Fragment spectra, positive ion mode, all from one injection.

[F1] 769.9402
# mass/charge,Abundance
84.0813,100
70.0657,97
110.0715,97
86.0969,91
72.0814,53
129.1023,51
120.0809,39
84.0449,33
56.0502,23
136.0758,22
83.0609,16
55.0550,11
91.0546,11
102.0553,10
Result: Small ions: 120.0809 C8H10N+, 110.0715 C5H8N3+, 102.0553 C4H8NO2+, 91.0546 C7H7+, 86.0969 C5H12N+, 84.0813 C5H10N+, 84.0449 C4H6NO+, 83.0609 C4H7N2+, 72.0814 C4H10N+, 70.0657 C4H8N+, 56.0502 C3H6N+, 55.0550 C4H7+. Formula: undetermined. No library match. Observed at 363 s.

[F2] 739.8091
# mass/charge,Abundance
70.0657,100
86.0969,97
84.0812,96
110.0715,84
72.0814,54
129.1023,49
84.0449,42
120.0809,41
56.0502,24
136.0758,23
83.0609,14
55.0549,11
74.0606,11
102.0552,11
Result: Small ions: 120.0809 C8H10N+, 110.0715 C5H8N3+, 102.0552 C4H8NO2+, 86.0969 C5H12N+, 84.0812 C5H10N+, 84.0449 C4H6NO+, 83.0609 C4H7N2+, 74.0606 C3H8NO+, 72.0814 C4H10N+, 70.0657 C4H8N+, 56.0502 C3H6N+, 55.0549 C4H7+. Formula: undetermined. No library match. Observed at 362 s.

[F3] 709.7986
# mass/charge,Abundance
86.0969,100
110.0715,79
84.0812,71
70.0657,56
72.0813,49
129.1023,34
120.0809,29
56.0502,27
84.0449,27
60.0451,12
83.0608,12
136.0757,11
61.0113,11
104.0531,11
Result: Small ions: 120.0809 C8H10N+, 110.0715 C5H8N3+, 86.0969 C5H12N+, 84.0812 C5H10N+, 84.0449 C4H6NO+, 83.0608 C4H7N2+, 72.0813 C4H10N+, 70.0657 C4H8N+, 60.0451 C2H6NO+, 56.0502 C3H6N+. Formula: undetermined. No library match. Observed at 359 s.

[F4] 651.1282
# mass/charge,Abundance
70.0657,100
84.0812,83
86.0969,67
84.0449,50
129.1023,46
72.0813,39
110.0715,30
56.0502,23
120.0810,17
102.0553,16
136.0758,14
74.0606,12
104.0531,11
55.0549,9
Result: Small ions: 120.0810 C8H10N+, 110.0715 C5H8N3+, 102.0553 C4H8NO2+, 86.0969 C5H12N+, 84.0812 C5H10N+, 84.0449 C4H6NO+, 74.0606 C3H8NO+, 72.0813 C4H10N+, 70.0657 C4H8N+, 56.0502 C3H6N+, 55.0549 C4H7+. Formula: undetermined. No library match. Observed at 369 s.

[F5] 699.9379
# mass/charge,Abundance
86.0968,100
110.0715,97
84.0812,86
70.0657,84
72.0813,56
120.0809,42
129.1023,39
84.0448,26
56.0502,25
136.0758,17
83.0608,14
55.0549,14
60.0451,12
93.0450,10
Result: Small ions: 120.0809 C8H10N+, 110.0715 C5H8N3+, 93.0450 C5H5N2+, 86.0968 C5H12N+, 84.0812 C5H10N+, 84.0448 C4H6NO+, 83.0608 C4H7N2+, 72.0813 C4H10N+, 70.0657 C4H8N+, 60.0451 C2H6NO+, 56.0502 C3H6N+, 55.0549 C4H7+. Formula: undetermined. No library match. Observed at 359 s.

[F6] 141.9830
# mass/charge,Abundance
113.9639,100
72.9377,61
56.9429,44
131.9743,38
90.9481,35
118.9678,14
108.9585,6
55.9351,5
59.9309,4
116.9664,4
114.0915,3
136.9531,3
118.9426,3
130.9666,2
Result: Reads as inorganic or metal-containing ion. Estimated probability 0.80. Observed at 397 s.

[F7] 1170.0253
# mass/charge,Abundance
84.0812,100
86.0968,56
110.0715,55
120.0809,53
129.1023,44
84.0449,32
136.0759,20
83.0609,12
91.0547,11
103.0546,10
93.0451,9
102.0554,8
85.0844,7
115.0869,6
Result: Small ions: 120.0809 C8H10N+, 115.0869 C5H11N2O+, 110.0715 C5H8N3+, 103.0546 C8H7+, 102.0554 C4H8NO2+, 93.0451 C5H5N2+, 91.0547 C7H7+, 86.0968 C5H12N+, 84.0812 C5H10N+, 84.0449 C4H6NO+, 83.0609 C4H7N2+. Formula: undetermined. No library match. Observed at 365 s.

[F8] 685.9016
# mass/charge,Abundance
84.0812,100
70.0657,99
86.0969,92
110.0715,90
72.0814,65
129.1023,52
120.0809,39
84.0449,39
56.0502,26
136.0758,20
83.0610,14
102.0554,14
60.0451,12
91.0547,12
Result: Small ions: 120.0809 C8H10N+, 110.0715 C5H8N3+, 102.0554 C4H8NO2+, 91.0547 C7H7+, 86.0969 C5H12N+, 84.0812 C5H10N+, 84.0449 C4H6NO+, 83.0610 C4H7N2+, 72.0814 C4H10N+, 70.0657 C4H8N+, 60.0451 C2H6NO+, 56.0502 C3H6N+. Formula: undetermined. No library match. Observed at 357 s.

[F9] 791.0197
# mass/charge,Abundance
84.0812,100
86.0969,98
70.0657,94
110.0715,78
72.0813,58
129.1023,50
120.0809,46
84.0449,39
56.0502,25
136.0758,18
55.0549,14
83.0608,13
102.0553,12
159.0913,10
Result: Small ions: 159.0913 C10H11N2+, 120.0809 C8H10N+, 110.0715 C5H8N3+, 102.0553 C4H8NO2+, 86.0969 C5H12N+, 84.0812 C5H10N+, 84.0449 C4H6NO+, 83.0608 C4H7N2+, 72.0813 C4H10N+, 70.0657 C4H8N+, 56.0502 C3H6N+, 55.0549 C4H7+. Formula: undetermined. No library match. Observed at 356 s.

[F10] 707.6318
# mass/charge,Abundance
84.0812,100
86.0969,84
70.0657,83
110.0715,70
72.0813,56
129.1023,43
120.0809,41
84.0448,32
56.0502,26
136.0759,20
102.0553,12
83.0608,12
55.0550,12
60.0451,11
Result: Small ions: 120.0809 C8H10N+, 110.0715 C5H8N3+, 102.0553 C4H8NO2+, 86.0969 C5H12N+, 84.0812 C5H10N+, 84.0448 C4H6NO+, 83.0608 C4H7N2+, 72.0813 C4H10N+, 70.0657 C4H8N+, 60.0451 C2H6NO+, 56.0502 C3H6N+, 55.0550 C4H7+. Formula: undetermined. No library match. Observed at 361 s.

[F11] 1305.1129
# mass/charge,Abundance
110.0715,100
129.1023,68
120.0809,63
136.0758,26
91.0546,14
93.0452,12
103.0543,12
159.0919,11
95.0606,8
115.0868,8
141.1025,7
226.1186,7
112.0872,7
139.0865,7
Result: Small ions: 159.0919 C10H11N2+, 120.0809 C8H10N+, 115.0868 C5H11N2O+, 112.0872 C5H10N3+, 110.0715 C5H8N3+, 103.0543 C8H7+, 95.0606 C5H7N2+, 93.0452 C5H5N2+, 91.0546 C7H7+. Formula: undetermined. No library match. Observed at 356 s.

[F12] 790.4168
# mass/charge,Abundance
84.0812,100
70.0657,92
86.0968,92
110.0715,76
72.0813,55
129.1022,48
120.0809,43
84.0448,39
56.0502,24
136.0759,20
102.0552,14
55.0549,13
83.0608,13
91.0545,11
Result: Small ions: 120.0809 C8H10N+, 110.0715 C5H8N3+, 102.0552 C4H8NO2+, 91.0545 C7H7+, 86.0968 C5H12N+, 84.0812 C5H10N+, 84.0448 C4H6NO+, 83.0608 C4H7N2+, 72.0813 C4H10N+, 70.0657 C4H8N+, 56.0502 C3H6N+, 55.0549 C4H7+. Formula: undetermined. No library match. Observed at 361 s.

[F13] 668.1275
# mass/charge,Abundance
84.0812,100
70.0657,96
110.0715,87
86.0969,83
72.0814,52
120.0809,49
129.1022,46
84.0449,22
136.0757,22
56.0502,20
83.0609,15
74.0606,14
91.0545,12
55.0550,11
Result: Small ions: 120.0809 C8H10N+, 110.0715 C5H8N3+, 91.0545 C7H7+, 86.0969 C5H12N+, 84.0812 C5H10N+, 84.0449 C4H6NO+, 83.0609 C4H7N2+, 74.0606 C3H8NO+, 72.0814 C4H10N+, 70.0657 C4H8N+, 56.0502 C3H6N+, 55.0550 C4H7+. Formula candidates: C19H30N3O23+ (100% of fragment height). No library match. Observed at 368 s.

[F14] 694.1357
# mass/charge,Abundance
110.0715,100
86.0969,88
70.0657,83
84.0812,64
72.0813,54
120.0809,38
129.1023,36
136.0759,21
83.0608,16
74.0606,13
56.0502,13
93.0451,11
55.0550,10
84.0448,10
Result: Small ions: 120.0809 C8H10N+, 110.0715 C5H8N3+, 93.0451 C5H5N2+, 86.0969 C5H12N+, 84.0812 C5H10N+, 84.0448 C4H6NO+, 83.0608 C4H7N2+, 74.0606 C3H8NO+, 72.0813 C4H10N+, 70.0657 C4H8N+, 56.0502 C3H6N+, 55.0550 C4H7+. Formula: undetermined. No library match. Observed at 369 s.

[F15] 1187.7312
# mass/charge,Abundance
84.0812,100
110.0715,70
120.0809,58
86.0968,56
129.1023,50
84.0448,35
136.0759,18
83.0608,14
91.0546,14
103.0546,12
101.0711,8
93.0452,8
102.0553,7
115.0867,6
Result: Small ions: 120.0809 C8H10N+, 115.0867 C5H11N2O+, 110.0715 C5H8N3+, 103.0546 C8H7+, 102.0553 C4H8NO2+, 101.0711 C4H9N2O+, 93.0452 C5H5N2+, 91.0546 C7H7+, 86.0968 C5H12N+, 84.0812 C5H10N+, 84.0448 C4H6NO+, 83.0608 C4H7N2+. Formula: undetermined. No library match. Observed at 363 s.

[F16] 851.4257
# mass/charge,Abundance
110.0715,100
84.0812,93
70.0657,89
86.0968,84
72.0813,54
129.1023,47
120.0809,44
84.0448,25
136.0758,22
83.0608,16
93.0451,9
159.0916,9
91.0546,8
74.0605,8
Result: Small ions: 159.0916 C10H11N2+, 120.0809 C8H10N+, 110.0715 C5H8N3+, 93.0451 C5H5N2+, 91.0546 C7H7+, 86.0968 C5H12N+, 84.0812 C5H10N+, 84.0448 C4H6NO+, 83.0608 C4H7N2+, 74.0605 C3H8NO+, 72.0813 C4H10N+, 70.0657 C4H8N+. Formula: undetermined. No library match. Observed at 360 s.

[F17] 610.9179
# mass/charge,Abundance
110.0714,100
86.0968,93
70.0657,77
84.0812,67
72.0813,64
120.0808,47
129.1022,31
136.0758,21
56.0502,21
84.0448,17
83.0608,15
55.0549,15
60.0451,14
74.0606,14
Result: Small ions: 120.0808 C8H10N+, 110.0714 C5H8N3+, 86.0968 C5H12N+, 84.0812 C5H10N+, 84.0448 C4H6NO+, 83.0608 C4H7N2+, 74.0606 C3H8NO+, 72.0813 C4H10N+, 70.0657 C4H8N+, 60.0451 C2H6NO+, 56.0502 C3H6N+, 55.0549 C4H7+. Formula: undetermined. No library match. Observed at 360 s.

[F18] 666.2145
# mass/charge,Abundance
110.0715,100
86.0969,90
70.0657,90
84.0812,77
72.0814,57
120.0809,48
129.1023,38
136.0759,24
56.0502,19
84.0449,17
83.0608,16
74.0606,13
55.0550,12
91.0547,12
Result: Small ions: 120.0809 C8H10N+, 110.0715 C5H8N3+, 91.0547 C7H7+, 86.0969 C5H12N+, 84.0812 C5H10N+, 84.0449 C4H6NO+, 83.0608 C4H7N2+, 74.0606 C3H8NO+, 72.0814 C4H10N+, 70.0657 C4H8N+, 56.0502 C3H6N+, 55.0550 C4H7+. Formula: undetermined. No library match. Observed at 365 s.

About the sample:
Organism or sample type: Golden Syrian hamster
Mass spectrometer: Q Exactive Plus
Preparation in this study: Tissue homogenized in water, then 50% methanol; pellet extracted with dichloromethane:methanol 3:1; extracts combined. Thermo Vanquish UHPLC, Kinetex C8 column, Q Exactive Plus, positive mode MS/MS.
Treatment: antibiotics
Method: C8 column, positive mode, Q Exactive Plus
Material: spleen
Health: infected with Leishmania donovani
Project: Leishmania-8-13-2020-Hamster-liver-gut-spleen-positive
